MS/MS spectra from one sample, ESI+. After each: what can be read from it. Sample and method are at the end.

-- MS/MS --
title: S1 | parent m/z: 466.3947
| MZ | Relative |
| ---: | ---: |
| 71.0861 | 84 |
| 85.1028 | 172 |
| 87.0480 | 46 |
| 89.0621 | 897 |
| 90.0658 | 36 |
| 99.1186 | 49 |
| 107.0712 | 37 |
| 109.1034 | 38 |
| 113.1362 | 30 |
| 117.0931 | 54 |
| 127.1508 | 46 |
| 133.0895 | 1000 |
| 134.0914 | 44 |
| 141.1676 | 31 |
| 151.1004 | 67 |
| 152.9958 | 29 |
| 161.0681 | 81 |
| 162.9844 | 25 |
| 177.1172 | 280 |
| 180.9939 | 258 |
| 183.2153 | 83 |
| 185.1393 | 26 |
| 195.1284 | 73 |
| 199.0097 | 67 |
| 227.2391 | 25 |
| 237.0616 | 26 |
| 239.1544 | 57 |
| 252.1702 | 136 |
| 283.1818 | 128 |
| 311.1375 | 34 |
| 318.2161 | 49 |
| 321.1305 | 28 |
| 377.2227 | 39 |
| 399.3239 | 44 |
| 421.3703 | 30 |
Small ions: 117.0931 C6H13O2+, 85.1028 C6H13+, 71.0861 C5H11+. Observed at 450 s.

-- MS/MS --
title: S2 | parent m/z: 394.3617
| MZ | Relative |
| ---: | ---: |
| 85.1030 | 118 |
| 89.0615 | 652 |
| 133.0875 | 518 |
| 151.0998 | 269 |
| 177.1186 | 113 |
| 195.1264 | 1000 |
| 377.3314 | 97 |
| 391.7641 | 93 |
Small ions: 89.0615 C4H9O2+, 85.1030 C6H13+. Often a marker: 89.0615 (polyethylene glycol unit); isomers are possible. Observed at 456 s.

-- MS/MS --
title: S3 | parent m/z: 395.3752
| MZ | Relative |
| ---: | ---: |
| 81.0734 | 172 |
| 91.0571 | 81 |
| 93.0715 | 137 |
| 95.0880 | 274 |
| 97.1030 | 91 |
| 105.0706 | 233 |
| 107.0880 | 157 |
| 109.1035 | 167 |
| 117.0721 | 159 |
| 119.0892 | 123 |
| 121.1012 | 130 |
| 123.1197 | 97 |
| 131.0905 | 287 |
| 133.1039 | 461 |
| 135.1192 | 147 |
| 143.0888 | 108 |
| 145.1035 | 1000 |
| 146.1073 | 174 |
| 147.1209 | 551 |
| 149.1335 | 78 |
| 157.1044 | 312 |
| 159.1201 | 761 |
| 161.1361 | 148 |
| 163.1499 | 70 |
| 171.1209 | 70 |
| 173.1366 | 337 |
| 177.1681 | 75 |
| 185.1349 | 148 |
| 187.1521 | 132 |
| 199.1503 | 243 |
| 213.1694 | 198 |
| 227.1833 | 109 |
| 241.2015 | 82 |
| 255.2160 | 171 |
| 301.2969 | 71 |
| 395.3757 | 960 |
Small ions: 163.1499 C12H19+, 149.1335 C11H17+, 97.1030 C7H13+, 93.0715 C7H9+. Observed at 471 s.

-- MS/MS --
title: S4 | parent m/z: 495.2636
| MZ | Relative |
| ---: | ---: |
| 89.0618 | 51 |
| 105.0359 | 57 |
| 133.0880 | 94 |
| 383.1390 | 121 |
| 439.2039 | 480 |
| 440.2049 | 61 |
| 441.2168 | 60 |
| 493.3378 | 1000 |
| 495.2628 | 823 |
Ion formula C30H40O4P+; adduct and structure open. This scan alone may not settle the call. Observed at 482 s.

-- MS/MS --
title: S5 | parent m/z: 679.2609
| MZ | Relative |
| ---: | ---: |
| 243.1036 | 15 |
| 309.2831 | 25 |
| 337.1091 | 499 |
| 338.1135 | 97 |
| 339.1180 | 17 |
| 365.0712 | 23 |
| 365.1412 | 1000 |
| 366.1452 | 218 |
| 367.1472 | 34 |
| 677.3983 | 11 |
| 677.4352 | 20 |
Ranked ion formulas (unconfirmed): C33H43O15+ 0.48. Observed at 509 s.

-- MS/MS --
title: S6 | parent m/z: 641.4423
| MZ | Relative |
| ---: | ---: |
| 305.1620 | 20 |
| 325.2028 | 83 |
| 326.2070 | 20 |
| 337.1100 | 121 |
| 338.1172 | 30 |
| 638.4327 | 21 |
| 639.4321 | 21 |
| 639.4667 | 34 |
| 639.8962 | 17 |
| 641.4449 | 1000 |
Ranked ion formulas (unconfirmed): C39H61O7+ 0.20. Observed at 512 s.

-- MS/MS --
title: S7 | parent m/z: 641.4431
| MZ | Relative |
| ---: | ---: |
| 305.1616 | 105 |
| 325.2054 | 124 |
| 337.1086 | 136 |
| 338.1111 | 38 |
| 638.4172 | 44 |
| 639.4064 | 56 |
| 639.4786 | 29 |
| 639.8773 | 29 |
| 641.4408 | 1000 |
Ranked ion formulas (unconfirmed): C39H61O7+ 0.10. Observed at 521 s.

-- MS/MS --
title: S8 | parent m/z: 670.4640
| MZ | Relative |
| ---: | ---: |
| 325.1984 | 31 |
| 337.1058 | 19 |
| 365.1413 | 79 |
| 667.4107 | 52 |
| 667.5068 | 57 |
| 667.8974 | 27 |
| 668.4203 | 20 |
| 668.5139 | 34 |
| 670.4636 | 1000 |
Tentative composition C38H65NNaO7+. This ion alone may not settle the call. Observed at 524 s.

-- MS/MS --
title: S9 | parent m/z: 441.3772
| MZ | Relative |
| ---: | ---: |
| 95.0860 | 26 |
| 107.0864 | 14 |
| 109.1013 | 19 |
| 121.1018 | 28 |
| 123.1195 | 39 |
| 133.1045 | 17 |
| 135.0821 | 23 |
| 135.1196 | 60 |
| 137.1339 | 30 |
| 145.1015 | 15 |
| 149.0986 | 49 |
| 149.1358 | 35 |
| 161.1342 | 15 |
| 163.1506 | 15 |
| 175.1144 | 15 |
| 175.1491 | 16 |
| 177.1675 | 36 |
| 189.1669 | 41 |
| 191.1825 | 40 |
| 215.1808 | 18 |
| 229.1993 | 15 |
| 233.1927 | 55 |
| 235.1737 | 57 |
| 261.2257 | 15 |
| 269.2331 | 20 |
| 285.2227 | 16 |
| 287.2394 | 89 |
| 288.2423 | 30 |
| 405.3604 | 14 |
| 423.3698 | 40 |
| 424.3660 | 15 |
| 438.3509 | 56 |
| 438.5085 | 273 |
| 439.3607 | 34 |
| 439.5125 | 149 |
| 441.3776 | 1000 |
Tentative composition C30H49O2+. This scan alone may not settle the call. Observed at 535 s.

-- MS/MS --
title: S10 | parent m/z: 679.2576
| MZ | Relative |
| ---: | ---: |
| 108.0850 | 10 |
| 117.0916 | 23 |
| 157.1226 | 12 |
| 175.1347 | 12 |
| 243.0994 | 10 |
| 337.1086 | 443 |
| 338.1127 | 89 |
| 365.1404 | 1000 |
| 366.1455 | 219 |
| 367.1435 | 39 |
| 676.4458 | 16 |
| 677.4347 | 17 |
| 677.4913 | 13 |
Ranked ion formulas (unconfirmed): C33H43O15+ 0.28; C31H44NaO15+ 0.08. Observed at 536 s.

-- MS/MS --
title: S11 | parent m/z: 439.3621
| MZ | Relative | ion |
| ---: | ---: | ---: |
| 109.1012 | 27 | C8H13+ |
| 123.1151 | 26 |  |
| 135.1185 | 43 | C10H15+ |
| 137.1339 | 37 | C10H17+ |
| 149.0967 | 58 | C10H13O+ |
| 149.1361 | 32 |  |
| 173.1326 | 27 | C13H17+ |
| 177.1258 | 37 | C12H17O+ |
| 187.1511 | 34 |  |
| 189.1661 | 29 | C14H21+ |
| 207.1766 | 37 | C14H23O+ |
| 233.1607 | 69 |  |
| 287.2061 | 26 |  |
| 287.2402 | 51 | C20H31O+ (C10H16O lost) |
| 301.2213 | 32 |  |
| 315.2188 | 27 |  |
| 421.3482 | 29 | C30H45O+ (H2O lost) |
| 439.3600 | 1000 | C30H47O2+ (precursor) |
C30H47O2+; most likely C30H46O2 as [M+H]+. No structure assigned. Class: Prenol lipids. This scan alone may not settle the call. Observed at 545 s.
Chance of each structure for C30H46O2 [M+H]+: CC1(CO)CCC2(C)CCC3(C)C(=CC(=O)C4C5(C)CC=CC(C)(C)C5CCC43C)C2C1 (0.06) | CC1CCC2(C)CCC3(C)C(=CC(=O)C4C5(C)CCC(=O)C(C)(C)C5CCC43C)C2C1C (0.05) | Olean-12-ene-3,11-dione, CC1(C)CCC2(C)CCC3(C)C(=CC(=O)C4C5(C)CCC(=O)C(C)(C)C5CCC43C)C2C1 (0.05) | something else (0.84)

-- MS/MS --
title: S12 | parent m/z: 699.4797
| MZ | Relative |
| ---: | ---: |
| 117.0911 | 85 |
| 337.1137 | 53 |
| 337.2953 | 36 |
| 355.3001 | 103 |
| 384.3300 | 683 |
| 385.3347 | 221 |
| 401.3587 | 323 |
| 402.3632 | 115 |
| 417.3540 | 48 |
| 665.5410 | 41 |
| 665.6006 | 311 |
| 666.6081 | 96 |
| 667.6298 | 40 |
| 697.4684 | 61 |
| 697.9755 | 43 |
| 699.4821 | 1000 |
Probably PC 30:4, C38H68NO8P, as [M+H]+. The selected precursor is its M+1 isotope peak. Observed at 547 s.

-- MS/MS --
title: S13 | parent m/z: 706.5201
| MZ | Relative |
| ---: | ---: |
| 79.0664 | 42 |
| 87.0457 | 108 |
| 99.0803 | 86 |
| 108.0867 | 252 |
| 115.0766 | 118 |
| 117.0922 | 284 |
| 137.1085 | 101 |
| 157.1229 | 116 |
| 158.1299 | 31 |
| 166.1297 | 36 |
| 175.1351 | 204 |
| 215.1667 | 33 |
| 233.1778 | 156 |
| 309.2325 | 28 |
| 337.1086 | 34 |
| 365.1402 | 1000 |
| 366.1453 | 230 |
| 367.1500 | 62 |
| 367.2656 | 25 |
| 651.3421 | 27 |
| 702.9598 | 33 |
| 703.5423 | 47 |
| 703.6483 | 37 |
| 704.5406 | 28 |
Small ions: 137.1085 C8H13N2+, 87.0457 C4H7O2+. Observed at 550 s.

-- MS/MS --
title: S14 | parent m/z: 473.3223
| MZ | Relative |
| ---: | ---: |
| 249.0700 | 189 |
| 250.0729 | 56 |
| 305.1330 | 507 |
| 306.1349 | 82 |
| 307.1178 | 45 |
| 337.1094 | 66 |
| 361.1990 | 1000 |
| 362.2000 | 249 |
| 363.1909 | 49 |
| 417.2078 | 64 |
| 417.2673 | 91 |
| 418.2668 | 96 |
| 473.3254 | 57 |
Ion formula C29H46O3P+; adduct and structure open. This scan alone may not settle the call. Some main peaks are unassigned, so the spectrum may be mixed. Observed at 557 s.

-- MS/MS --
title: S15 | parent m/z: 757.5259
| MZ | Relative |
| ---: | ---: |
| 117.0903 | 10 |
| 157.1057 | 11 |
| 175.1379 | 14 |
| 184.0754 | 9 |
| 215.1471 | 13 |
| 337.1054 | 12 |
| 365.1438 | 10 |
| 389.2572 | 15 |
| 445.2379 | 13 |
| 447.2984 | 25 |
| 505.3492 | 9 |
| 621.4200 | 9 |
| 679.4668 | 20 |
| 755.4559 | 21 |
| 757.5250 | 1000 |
Tentative composition C42H75N2NaO6P+. This ion alone may not settle the call. Observed at 560 s.

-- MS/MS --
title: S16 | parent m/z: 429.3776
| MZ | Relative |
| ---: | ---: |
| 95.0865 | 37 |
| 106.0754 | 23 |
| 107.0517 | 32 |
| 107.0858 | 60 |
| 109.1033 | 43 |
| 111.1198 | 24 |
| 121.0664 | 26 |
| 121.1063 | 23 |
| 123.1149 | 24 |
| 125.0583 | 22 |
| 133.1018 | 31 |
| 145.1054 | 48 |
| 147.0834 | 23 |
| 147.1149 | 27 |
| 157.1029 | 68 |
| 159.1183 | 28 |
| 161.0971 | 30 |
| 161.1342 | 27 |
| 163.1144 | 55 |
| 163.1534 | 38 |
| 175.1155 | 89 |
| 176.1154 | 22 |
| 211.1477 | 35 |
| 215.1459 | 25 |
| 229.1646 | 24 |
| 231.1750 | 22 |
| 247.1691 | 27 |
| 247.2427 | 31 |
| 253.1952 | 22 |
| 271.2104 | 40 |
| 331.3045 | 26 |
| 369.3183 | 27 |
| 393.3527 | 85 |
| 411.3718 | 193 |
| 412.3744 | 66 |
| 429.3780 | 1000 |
Ion formula C29H49O2+; adduct and structure open. This scan alone may not settle the call. Observed at 562 s.

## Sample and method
Species: Homo sapiens
MS platform: maXis
Preparation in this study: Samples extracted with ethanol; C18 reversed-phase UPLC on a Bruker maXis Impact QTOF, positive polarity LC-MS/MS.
Clinical group: healthy late preterm infant
Material: skin swab
Method: C18 RP-UPLC maXis Impact positive mode
